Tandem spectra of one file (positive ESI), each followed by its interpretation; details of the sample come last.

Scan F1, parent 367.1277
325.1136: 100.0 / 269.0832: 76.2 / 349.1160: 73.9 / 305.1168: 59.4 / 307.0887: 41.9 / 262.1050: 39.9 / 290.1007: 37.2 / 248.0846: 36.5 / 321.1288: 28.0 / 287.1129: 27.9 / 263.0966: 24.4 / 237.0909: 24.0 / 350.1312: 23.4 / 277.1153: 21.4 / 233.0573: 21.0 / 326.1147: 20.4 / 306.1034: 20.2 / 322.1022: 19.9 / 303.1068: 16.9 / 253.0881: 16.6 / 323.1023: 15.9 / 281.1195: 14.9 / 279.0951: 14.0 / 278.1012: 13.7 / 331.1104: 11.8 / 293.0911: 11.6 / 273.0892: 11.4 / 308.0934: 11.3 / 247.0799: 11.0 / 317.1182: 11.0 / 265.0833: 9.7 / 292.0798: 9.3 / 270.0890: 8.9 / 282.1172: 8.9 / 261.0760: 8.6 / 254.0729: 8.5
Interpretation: Losses from the precursor: H2O to 349.1160, C2H2O to 325.1136, CH3NO to 322.1022, CH2O2 + H2O to 303.1068. Tentative formulas, best first: C18H20N2NaO5+ (86% of fragment height). Retention 177 s.

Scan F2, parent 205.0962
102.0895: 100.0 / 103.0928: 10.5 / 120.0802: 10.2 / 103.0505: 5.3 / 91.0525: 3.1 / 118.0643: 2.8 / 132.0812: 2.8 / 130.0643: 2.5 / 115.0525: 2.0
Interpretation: Best ion formula, uncertain: C11H13N2O2+. A better scan would help confirm this. Much of the strong signal is not assigned to this ion. Retention 56 s.

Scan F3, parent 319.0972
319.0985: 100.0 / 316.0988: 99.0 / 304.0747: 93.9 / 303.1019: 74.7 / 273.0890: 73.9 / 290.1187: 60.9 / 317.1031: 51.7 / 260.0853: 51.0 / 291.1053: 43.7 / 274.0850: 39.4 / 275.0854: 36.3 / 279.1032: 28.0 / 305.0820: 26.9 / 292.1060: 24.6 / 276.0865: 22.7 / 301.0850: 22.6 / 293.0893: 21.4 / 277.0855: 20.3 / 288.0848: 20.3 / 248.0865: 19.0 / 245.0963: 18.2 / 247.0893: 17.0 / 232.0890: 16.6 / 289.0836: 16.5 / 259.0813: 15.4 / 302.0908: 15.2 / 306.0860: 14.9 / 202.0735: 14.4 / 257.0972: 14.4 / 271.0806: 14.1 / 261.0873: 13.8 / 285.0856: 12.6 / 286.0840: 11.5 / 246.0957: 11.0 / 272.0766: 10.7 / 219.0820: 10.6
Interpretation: Best ion formula, uncertain: C20H15O4+. A better scan would help confirm this. Retention 274 s.

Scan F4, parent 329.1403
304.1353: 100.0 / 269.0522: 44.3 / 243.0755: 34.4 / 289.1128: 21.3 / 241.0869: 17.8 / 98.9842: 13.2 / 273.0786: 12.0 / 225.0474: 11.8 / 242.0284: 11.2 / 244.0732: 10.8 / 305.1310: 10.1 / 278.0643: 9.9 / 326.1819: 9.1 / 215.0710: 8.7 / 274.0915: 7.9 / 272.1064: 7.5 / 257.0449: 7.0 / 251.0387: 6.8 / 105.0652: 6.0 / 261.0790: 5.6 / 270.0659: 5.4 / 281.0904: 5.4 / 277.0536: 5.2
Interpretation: Composition C19H21O5+; not identified further. A better scan would help confirm this. Much of the strong signal is not assigned to this ion. Retention 214 s.

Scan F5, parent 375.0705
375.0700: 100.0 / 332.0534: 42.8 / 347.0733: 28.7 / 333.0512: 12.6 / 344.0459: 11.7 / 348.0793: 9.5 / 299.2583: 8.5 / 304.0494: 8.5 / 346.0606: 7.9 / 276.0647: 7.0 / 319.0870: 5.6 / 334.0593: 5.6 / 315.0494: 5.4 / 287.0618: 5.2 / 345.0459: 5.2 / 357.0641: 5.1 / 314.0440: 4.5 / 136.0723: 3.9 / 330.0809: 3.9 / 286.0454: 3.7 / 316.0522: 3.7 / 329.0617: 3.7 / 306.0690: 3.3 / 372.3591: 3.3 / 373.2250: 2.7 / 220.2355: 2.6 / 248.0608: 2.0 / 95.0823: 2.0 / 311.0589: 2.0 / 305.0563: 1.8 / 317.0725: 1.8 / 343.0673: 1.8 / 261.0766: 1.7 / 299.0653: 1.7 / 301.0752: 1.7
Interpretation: Losses from the precursor: CO to 347.0733, C2H4O2 to 315.0494. Retention 298 s.

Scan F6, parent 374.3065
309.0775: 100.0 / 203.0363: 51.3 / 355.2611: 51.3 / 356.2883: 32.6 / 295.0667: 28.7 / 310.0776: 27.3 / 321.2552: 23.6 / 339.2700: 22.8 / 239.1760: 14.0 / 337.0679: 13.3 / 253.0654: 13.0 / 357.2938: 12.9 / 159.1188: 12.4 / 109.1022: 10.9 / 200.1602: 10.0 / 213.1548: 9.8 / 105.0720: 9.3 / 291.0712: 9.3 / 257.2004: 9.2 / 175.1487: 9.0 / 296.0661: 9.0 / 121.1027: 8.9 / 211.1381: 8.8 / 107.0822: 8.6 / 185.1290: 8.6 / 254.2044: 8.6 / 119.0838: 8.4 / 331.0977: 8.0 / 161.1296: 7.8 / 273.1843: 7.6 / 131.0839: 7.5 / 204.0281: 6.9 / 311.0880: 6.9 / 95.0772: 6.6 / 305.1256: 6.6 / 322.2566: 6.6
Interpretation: Best ion formula, uncertain: C24H40NO2+. This ion alone may not settle the call. Much of the strong signal is not assigned to this ion. Retention 209 s.

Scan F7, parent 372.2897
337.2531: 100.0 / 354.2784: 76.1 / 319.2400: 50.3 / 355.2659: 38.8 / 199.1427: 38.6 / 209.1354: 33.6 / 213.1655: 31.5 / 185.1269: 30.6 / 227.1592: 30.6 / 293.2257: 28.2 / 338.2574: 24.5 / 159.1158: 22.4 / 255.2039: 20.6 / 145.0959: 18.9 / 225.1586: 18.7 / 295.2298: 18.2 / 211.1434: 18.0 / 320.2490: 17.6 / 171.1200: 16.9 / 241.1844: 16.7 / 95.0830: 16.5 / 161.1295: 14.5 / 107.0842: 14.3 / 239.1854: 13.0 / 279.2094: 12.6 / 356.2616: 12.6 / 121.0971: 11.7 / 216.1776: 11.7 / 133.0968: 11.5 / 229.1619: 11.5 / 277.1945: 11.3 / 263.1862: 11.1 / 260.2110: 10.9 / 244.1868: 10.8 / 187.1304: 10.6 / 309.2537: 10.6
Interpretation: Best ion formula, uncertain: C24H38NO2+. Retention 183 s.
Assigned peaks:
  107.0842: C8H11+
  159.1158: C12H15+
  213.1655: C16H21+
  277.1945: C21H25+ loss of C3H13NO2
  279.2094: C21H27+ loss of C3H11NO2
  293.2257: C22H29+ loss of C2H9NO2
  319.2400: C24H31+ loss of 2 H2O + NH3
  337.2531: C24H33O+ loss of H2O + NH3
  354.2784: C24H36NO+ loss of H2O
  355.2659: C24H35O2+ loss of NH3
  356.2616: C23H34NO2+ loss of CH4

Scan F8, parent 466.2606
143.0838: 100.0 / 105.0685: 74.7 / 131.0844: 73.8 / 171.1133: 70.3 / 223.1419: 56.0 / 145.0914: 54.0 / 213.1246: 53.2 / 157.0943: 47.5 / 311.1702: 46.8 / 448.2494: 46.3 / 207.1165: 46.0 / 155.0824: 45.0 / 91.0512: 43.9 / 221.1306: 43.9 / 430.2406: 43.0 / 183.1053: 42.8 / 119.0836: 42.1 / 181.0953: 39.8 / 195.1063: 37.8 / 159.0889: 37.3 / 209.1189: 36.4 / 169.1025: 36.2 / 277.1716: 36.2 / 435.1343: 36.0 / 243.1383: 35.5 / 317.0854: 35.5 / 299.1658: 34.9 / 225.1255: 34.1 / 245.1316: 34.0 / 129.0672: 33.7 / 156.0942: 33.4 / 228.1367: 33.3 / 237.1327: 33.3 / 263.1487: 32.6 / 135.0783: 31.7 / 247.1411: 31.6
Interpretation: Losses from the precursor: H2O to 448.2494, 2 H2O to 430.2406. Retention 185 s.

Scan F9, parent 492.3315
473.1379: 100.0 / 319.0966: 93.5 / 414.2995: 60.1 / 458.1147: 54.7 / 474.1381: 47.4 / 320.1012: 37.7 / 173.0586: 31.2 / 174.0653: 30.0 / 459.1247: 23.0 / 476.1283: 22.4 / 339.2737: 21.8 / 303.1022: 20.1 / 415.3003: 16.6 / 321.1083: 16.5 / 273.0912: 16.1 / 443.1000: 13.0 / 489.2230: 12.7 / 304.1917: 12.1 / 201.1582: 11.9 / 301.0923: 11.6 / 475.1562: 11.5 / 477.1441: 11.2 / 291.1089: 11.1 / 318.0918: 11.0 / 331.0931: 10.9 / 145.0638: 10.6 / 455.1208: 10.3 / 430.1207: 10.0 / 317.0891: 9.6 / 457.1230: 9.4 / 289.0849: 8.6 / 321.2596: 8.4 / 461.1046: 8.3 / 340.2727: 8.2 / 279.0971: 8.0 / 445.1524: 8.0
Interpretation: Best ion formula, uncertain: C28H46NO6+. A better scan would help confirm this. Much of the strong signal is not assigned to this ion. Retention 240 s.

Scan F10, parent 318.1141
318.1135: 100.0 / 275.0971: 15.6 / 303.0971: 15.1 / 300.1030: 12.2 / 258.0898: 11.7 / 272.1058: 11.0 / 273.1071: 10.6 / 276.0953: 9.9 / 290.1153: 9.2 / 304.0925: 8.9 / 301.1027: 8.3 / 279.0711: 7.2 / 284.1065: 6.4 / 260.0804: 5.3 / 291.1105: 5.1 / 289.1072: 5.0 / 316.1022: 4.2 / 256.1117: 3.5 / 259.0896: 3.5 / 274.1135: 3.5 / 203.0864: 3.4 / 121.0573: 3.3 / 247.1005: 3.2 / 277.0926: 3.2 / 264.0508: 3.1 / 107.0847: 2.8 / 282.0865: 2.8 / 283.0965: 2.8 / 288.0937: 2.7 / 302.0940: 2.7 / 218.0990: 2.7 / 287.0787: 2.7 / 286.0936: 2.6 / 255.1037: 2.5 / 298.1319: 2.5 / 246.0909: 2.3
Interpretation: Losses from the precursor: H2O to 300.1030, CO to 290.1153, CH2O2 to 272.1058, C2H4O2 to 258.0898. Retention 139 s.

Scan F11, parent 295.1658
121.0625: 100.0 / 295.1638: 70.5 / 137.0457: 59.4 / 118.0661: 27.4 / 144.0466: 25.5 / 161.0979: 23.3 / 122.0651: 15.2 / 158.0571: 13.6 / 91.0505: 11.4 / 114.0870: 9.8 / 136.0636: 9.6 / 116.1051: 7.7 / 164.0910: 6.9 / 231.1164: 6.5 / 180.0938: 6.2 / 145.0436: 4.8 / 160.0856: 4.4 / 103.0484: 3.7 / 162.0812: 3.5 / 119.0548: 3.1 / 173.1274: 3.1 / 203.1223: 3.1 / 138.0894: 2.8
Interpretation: Tentative formulas, best first: C15H23N2O4+ (72% of fragment height). Retention 82 s.

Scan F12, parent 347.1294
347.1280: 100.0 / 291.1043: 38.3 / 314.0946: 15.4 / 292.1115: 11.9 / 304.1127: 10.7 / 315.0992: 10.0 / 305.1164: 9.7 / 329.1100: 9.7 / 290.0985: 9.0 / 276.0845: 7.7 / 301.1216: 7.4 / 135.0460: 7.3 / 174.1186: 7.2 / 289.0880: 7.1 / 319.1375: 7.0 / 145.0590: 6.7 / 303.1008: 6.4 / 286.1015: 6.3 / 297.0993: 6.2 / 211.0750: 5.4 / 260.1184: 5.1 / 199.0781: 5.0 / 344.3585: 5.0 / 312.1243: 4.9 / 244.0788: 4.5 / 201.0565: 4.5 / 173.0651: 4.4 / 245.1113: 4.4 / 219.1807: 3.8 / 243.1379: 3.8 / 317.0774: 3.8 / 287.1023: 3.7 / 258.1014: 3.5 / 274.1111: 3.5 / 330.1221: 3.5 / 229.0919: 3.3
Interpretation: Best ion formula, uncertain: C22H19O4+. Retention 258 s.
Assigned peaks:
  201.0565: C12H9O3+
  211.0750: C14H11O2+
  289.0880: C19H13O3+ loss of C3H6O
  291.1043: C19H15O3+ loss of C3H4O
  301.1216: C21H17O2+ loss of CH2O2
  303.1008: C20H15O3+ loss of C2H4O
  305.1164: C20H17O3+ loss of C2H2O
  315.0992: C21H15O3+ loss of CH4O
  317.0774: C20H13O4+ loss of C2H6
  347.1280: C22H19O4+ (precursor)
Possible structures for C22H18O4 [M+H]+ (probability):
  Diospyrol, Cc1cc(O)c2c(O)c(-c3ccc4cc(C)cc(O)c4c3O)ccc2c1: 0.08
  COc1ccc(-c2cc(=O)oc3cc4oc5c(c4cc23)CCCC5)cc1: 0.07
  COc1cccc2cc(-c3cc(=O)oc4cc5c(cc34)CCCC5)oc12: 0.05
  COc1cccc(-c2coc3cc4oc(=O)c5c(c4cc23)CCCC5)c1: 0.05
  not listed: 0.75

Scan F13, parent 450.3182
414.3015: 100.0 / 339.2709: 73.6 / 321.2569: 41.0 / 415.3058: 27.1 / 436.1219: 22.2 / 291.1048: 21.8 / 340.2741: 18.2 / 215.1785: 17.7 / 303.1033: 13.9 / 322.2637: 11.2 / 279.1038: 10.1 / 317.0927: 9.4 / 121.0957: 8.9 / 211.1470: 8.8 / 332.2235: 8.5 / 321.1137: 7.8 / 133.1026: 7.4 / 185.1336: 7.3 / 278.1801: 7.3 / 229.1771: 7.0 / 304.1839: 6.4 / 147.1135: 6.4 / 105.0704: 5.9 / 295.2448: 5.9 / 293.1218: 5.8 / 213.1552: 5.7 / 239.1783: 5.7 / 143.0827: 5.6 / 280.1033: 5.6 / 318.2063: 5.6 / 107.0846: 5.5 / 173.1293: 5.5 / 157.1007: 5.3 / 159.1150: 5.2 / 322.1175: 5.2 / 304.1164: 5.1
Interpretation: [M+H]+ of C26H43NO5; probably Glycoursodeoxycholic acid, CC(CCC(=O)NCC(=O)O)C1CCC2C3C(O)CC4CC(O)CCC4(C)C3CCC12C or a near isomer. Likely class: Steroids and steroid derivatives. A better scan would help confirm this. Retention 209 s.
Assigned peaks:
  105.0704: C8H9+
  107.0846: C8H11+
  133.1026: C10H13+
  157.1007: C12H13+
  159.1150: C12H15+
  185.1336: C14H17+
  211.1470: C16H19+
  215.1785: C16H23+
  229.1771: C13H25O3+
  239.1783: C18H23+
  318.2063: C19H28NO3+
  321.2569: C24H33+
  332.2235: C20H30NO3+
  339.2709: C24H35O+
  414.3015: C26H40NO3+ loss of 2 H2O

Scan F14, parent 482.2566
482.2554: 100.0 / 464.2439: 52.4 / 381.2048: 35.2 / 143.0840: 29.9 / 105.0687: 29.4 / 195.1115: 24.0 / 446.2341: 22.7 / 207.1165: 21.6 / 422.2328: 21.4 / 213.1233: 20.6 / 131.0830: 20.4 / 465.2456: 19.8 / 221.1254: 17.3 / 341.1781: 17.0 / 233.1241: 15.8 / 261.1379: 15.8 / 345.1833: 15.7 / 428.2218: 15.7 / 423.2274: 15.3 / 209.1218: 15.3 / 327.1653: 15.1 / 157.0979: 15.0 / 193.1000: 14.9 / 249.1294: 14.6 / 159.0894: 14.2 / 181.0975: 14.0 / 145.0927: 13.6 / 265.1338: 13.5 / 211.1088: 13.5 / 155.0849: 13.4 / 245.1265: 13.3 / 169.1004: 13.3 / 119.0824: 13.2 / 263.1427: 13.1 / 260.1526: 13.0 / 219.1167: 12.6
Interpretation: Best ion formula, uncertain: C28H36NO6+. Retention 170 s.
Assigned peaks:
  105.0687: C8H9+
  143.0840: C11H11+
  155.0849: C12H11+
  169.1004: C13H13+
  193.1000: C15H13+
  207.1165: C16H15+
  219.1167: C17H15+
  249.1294: C18H17O+
  263.1427: C19H19O+
  341.1781: C21H25O4+
  345.1833: C24H25O2+
  381.2048: C24H29O4+
  422.2328: C26H32NO4+ loss of C2H4O2
  428.2218: C28H30NO3+ loss of 3 H2O
  446.2341: C28H32NO4+ loss of 2 H2O
  464.2439: C28H34NO5+ loss of H2O
  482.2554: C28H36NO6+ (precursor)

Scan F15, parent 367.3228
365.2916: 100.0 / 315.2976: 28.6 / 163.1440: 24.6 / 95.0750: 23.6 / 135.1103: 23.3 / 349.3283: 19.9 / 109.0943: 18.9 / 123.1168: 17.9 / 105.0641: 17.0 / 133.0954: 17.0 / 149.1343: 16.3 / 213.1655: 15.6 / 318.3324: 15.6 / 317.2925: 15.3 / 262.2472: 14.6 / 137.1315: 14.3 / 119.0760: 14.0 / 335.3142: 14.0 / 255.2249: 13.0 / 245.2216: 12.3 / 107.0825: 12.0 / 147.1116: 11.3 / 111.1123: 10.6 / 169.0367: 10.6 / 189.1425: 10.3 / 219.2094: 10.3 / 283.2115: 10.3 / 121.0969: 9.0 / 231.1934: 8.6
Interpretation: Fragments with one fitting formula: 149.1343 C11H17+, 133.0954 C5H13N2O2+, 105.0641 C3H9N2O2+. Retention 355 s.

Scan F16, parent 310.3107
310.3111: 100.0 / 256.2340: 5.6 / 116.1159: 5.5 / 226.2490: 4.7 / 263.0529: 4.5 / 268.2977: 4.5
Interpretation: Best ion formula, uncertain: C20H40NO+. Retention 351 s.

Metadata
Organism: Streptomyces sp. QL37
Mass spectrometer: microTOF LC
Preparation in this study: Culture extracts diluted 1:10 and analysed by microTOF LC-MS; media controls diluted 1:10 or 1:100.
Medium: R5 medium
Genotype: overexpression of lugOII under ermE promoter
Dataset: Streptomyces species QL37 standards
Keywords: standards, pure compounds
